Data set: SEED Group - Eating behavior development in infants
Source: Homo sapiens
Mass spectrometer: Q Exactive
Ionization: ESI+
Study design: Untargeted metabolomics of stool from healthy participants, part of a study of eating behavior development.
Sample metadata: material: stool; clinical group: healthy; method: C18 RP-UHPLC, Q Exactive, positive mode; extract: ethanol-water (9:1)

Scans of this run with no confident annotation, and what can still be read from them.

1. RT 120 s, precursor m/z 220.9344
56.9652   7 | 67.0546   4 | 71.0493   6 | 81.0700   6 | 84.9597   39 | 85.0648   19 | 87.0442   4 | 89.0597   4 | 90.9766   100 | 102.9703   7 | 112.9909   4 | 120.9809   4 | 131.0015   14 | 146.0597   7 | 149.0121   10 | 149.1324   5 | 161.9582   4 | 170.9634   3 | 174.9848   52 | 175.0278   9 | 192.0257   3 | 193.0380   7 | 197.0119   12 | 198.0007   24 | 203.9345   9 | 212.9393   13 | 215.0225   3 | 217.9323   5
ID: Likely inorganic or metal-containing ion.

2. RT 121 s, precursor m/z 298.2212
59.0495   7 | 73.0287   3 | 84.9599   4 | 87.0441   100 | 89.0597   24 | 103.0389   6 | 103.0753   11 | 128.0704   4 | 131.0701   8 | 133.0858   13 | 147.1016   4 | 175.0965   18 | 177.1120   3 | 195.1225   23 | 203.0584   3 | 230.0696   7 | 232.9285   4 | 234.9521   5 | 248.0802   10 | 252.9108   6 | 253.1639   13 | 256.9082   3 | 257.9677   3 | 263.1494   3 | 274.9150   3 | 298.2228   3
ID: Losses from the precursor: C2H7N to 253.1639. Fragments with one fitting formula: 89.0597 C4H9O2+, 87.0441 C4H7O2+, 59.0495 C3H7O+. Possible markers: 89.0597 (polyethylene glycol unit).

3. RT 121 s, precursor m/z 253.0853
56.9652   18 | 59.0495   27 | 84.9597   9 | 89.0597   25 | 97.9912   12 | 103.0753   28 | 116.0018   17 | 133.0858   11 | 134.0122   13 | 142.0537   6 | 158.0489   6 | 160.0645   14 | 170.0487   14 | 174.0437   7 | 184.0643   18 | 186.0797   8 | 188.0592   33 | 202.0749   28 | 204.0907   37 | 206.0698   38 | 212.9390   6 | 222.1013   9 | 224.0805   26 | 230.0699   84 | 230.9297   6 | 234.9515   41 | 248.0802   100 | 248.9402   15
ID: Reads as calcium adduct ion (CaC10H17N2O3+).

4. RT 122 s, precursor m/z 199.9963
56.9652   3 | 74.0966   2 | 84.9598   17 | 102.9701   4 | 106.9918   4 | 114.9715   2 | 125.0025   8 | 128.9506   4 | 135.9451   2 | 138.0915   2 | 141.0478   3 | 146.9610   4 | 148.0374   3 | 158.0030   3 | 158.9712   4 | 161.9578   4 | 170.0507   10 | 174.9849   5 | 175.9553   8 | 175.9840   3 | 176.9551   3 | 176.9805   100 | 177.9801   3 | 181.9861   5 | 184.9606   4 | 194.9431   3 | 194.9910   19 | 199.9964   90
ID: Likely inorganic or metal-containing ion.

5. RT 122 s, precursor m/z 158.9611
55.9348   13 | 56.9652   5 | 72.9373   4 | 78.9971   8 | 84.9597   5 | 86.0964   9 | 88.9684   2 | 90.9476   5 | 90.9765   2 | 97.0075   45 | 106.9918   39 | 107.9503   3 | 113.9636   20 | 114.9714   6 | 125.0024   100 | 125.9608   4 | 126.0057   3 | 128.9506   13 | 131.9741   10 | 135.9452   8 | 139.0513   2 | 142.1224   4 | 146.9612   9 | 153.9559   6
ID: Reads as iron adduct ion (FeC3H5NO3+).

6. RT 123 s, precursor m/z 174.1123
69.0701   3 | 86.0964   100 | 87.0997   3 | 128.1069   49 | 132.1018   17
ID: Losses from the precursor: C2H2O to 132.1018, CH2O2 to 128.1069. Assigned ions: 132.1018 C6H14NO2+, 128.1069 C7H14NO+, 86.0964 C5H12N+. Tentatively N-acetyl-l-leucine, CC(=O)NC(CC(C)C)C(=O)O or a related isomer (C8H15NO3, [M+H]+). Class: Carboxylic acids and derivatives.
Candidates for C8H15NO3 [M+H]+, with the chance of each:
64% N-acetyl-l-leucine, CC(=O)NC(CC(C)C)C(=O)O
6% N-Acetyl-allo-isoleucine, CCC(C)C(NC(C)=O)C(=O)O
6% N-acetyl-d-norleucine, CCCCC(NC(C)=O)C(=O)O
24% something else

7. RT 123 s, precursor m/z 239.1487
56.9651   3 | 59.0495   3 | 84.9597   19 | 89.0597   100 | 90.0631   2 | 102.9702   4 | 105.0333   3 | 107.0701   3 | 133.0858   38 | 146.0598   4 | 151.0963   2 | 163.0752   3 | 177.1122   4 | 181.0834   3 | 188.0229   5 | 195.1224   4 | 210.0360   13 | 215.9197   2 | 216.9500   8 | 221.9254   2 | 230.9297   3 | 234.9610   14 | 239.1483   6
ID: [M+H]+ of C10H22O6, probably pentaethylene glycol, OCCOCCOCCOCCOCCO. Class: Organooxygen compounds.
Candidates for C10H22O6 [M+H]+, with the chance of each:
85% pentaethylene glycol, OCCOCCOCCOCCOCCO
15% something else

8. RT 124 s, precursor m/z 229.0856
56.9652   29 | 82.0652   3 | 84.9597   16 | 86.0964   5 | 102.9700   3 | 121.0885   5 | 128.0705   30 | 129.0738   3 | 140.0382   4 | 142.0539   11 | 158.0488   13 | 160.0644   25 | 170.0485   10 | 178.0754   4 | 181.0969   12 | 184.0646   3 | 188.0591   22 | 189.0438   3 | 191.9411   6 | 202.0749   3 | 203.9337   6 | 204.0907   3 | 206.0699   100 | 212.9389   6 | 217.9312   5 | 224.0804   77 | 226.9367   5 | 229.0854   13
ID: Reads as calcium adduct ion (CaC8H17N2O3+).

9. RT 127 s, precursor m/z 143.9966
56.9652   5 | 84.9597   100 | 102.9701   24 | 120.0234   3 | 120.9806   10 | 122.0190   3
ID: Likely inorganic or metal-containing ion.

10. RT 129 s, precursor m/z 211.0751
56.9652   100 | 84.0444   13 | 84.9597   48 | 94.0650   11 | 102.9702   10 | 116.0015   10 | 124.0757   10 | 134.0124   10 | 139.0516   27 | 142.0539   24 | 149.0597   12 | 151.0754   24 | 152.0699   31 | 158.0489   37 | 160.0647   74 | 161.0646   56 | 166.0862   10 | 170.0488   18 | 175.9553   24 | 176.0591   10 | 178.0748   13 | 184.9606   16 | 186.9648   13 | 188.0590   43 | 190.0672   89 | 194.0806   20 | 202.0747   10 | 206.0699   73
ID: Reads as calcium adduct ion (CaC8H15N2O2+).

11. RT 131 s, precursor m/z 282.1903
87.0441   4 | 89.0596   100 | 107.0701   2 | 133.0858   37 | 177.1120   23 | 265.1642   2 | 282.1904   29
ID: [M+NH4]+ of C12H24O6, probably 18-Crown-6, C1COCCOCCOCCOCCOCCO1.
Candidates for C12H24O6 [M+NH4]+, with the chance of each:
79% 18-Crown-6, C1COCCOCCOCCOCCOCCO1
21% something else

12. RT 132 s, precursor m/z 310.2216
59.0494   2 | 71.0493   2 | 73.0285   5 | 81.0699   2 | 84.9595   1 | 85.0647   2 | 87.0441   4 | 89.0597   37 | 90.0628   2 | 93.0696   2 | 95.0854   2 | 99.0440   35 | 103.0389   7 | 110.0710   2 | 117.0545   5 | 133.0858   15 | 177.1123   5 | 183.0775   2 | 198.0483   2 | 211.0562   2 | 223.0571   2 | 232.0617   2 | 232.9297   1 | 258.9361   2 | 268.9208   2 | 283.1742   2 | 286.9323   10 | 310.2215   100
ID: Best ion formula, uncertain: C14H32NO6+. This scan alone may not settle the call.

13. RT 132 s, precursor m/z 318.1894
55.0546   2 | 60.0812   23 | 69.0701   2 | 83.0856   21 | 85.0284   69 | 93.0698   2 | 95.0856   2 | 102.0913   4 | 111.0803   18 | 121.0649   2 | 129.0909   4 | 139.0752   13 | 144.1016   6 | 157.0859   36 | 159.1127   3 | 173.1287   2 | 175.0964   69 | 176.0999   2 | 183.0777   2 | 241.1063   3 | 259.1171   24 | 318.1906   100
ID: Losses from the precursor: C3H9N to 259.1171. Fragment formulas: 175.0964 C8H15O4+, 85.0284 C4H5O2+. Tentatively the lipid CAR 8:1;O2 (C15H27NO6, [M+H]+).

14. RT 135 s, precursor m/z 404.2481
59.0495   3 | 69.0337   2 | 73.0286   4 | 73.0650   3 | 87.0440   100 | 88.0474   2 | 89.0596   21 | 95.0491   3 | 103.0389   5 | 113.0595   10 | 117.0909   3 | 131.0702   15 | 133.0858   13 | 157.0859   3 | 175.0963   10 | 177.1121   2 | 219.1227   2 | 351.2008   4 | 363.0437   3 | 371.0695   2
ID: Best ion formula, uncertain: C16H38NO10+. This ion alone may not settle the call.

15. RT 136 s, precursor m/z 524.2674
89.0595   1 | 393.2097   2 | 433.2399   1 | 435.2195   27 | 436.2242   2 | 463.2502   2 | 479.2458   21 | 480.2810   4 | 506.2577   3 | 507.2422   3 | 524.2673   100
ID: Losses from the precursor: NH3 to 507.2422, H2O to 506.2577, CH3NO to 479.2458. Best ion formula, uncertain: C21H43NNaO12+. This ion alone may not settle the call.

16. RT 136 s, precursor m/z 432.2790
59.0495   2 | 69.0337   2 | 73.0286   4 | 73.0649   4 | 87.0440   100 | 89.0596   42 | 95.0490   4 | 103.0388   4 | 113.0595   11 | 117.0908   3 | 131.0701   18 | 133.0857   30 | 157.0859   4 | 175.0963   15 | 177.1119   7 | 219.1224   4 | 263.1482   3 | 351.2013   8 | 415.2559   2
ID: Fragments: 175.0963 C8H15O4+, 131.0701 C6H11O3+, 89.0596 C4H9O2+, 87.0440 C4H7O2+. [M+NH4]+ of C18H38O10, probably Nonaethylene glycol, OCCOCCOCCOCCOCCOCCOCCOCCOCCO. Class: Organooxygen compounds.
Candidates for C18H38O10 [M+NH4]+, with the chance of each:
78% Nonaethylene glycol, OCCOCCOCCOCCOCCOCCOCCOCCOCCO
22% something else

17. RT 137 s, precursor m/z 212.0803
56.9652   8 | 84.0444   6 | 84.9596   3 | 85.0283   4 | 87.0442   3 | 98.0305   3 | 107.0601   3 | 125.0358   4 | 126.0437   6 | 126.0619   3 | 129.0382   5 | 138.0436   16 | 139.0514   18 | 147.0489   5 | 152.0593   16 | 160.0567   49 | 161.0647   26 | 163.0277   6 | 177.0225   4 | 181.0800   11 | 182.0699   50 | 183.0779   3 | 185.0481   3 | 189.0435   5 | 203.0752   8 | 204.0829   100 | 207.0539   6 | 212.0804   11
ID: Losses from the precursor: CH2O to 182.0699, C2H4O2 to 152.0593. Fragments with one fitting formula: 84.0444 C4H6NO+.

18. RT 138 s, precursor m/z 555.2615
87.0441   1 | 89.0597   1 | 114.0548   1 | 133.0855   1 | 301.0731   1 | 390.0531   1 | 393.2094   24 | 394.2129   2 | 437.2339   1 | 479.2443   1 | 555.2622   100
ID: Losses from the precursor: C6H10O5 to 393.2094. Main product ions: 479.2443 C20H40NaO11+, 393.2094 C16H34NaO9+, 87.0441 C4H7O2+. Likely formula C22H44O14 ([M+Na]+, ion C22H44NaO14+).
Candidates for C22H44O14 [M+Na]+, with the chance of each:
18% OCCOCCOCCOCCOCCOCCOCCOCCOC1OC(CO)C(O)C(O)C1O (in silico)
82% something else

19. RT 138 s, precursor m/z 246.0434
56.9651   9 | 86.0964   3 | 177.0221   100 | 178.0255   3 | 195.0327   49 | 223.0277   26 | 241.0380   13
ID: Reads as calcium adduct ion (CaC11H12NO3+).
